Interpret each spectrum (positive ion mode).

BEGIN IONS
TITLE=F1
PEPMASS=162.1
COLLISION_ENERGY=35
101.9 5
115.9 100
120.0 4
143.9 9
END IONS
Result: Ion formula probably C6H12NO4+. The call may need more than this one scan. Observed at 20.7 min.

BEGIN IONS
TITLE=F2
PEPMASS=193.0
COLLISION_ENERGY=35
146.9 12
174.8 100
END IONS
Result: Ion formula probably C6H9O7+. The call may need more than this one scan. Observed at 20.9 min.

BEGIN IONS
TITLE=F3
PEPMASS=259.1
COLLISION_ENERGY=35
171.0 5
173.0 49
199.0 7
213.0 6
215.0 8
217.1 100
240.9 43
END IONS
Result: Ion formula probably C10H15N2O6+. The call may need more than this one scan. Observed at 21.1 min.

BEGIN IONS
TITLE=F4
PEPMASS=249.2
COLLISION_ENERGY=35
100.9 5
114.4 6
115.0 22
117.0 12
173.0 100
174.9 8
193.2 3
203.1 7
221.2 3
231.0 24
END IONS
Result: Ion formula probably C13H29O4+. The call may need more than this one scan. Observed at 21.1 min.

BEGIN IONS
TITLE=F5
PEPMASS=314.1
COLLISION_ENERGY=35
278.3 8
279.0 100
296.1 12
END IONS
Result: Ion formula probably C11H24NO9+. The call may need more than this one scan. Observed at 21.1 min.

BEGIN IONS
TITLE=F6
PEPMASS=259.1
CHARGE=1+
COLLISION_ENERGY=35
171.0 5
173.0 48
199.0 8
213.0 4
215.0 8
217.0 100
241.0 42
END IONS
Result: Ion formula probably C10H15N2O6+. The call may need more than this one scan. Observed at 22.0 min.

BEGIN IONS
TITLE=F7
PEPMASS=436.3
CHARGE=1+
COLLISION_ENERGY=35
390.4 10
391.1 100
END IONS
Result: Ion formula probably C26H46NO4+. The call may need more than this one scan. Observed at 22.2 min.

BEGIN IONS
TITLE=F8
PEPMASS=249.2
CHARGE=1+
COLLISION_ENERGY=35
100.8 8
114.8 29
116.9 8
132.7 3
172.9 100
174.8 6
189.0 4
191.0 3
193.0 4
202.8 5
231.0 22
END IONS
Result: Ion formula probably C13H29O4+. The call may need more than this one scan. Observed at 22.5 min.

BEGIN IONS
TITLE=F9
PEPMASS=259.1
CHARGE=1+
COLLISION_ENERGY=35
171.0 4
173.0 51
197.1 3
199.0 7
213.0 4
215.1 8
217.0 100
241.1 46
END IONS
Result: Ion formula probably C10H15N2O6+. The call may need more than this one scan. Observed at 22.6 min.

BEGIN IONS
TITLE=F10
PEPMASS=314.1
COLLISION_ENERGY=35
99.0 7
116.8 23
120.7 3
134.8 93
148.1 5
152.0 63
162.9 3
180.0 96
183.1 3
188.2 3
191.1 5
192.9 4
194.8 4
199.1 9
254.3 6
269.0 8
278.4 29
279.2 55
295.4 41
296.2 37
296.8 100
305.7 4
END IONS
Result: Ion formula probably C15H24NO4S+. The call may need more than this one scan. Observed at 22.9 min.

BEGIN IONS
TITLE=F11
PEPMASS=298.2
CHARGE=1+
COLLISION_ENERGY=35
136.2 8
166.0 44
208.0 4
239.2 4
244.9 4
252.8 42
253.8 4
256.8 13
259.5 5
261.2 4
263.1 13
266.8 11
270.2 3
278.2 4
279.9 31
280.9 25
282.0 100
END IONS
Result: Ion formula probably C12H28NO7+. The call may need more than this one scan. Observed at 23.2 min.

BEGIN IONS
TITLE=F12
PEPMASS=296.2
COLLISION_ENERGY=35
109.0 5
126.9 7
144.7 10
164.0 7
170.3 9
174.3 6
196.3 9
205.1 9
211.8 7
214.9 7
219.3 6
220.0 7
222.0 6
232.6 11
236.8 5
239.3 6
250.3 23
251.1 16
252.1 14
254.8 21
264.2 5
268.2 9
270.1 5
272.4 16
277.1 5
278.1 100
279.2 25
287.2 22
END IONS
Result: Ion formula probably C12H26NO7+. The call may need more than this one scan. Observed at 23.3 min.

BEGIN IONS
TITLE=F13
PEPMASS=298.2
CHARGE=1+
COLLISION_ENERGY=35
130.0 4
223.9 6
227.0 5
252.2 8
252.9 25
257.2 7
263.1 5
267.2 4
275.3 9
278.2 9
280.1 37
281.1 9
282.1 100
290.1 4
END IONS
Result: Ion formula probably C12H28NO7+. The call may need more than this one scan. Observed at 23.6 min.

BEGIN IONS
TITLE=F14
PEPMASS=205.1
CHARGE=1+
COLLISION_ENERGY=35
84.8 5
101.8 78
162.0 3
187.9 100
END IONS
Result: Ion formula probably C7H13N2O3S+. The call may need more than this one scan. Observed at 23.6 min.

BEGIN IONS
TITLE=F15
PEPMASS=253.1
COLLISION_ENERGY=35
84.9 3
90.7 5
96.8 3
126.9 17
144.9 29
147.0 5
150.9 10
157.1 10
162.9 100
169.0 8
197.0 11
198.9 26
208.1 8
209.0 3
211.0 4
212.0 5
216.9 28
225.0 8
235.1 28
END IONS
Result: Ion formula probably C10H21O7+. The call may need more than this one scan. Observed at 23.8 min.

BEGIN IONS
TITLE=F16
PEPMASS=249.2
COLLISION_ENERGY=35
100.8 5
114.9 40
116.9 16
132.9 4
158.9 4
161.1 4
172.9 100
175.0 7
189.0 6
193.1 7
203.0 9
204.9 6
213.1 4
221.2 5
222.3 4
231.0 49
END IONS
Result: Ion formula probably C13H29O4+. The call may need more than this one scan. Observed at 23.9 min.

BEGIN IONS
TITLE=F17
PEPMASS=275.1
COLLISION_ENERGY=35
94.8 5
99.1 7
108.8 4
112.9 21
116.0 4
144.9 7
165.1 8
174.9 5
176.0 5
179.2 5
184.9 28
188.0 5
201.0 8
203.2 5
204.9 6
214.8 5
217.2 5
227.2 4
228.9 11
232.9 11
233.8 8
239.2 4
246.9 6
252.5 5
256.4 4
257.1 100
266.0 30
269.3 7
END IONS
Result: Ion formula probably C12H19O7+. The call may need more than this one scan. Observed at 24.0 min.

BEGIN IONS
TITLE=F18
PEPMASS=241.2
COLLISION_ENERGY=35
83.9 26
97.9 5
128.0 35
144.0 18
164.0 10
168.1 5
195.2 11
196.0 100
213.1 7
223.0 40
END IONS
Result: Ion formula probably C12H21N2O3+. The call may need more than this one scan. Observed at 24.2 min.

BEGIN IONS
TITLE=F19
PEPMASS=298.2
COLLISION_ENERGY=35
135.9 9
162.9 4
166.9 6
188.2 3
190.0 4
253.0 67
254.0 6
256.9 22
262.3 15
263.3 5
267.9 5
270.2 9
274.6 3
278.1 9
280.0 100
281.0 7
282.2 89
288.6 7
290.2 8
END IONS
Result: Ion formula probably C12H28NO7+. The call may need more than this one scan. Observed at 24.7 min.

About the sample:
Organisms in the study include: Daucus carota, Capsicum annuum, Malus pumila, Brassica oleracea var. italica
MS platform: LTQ-FT (Thermo Fisher Scientific)
Run details: isolate: KDRI2022_SE62_KP014; organism: Cucurbita maxima; tissue: fruit
Title: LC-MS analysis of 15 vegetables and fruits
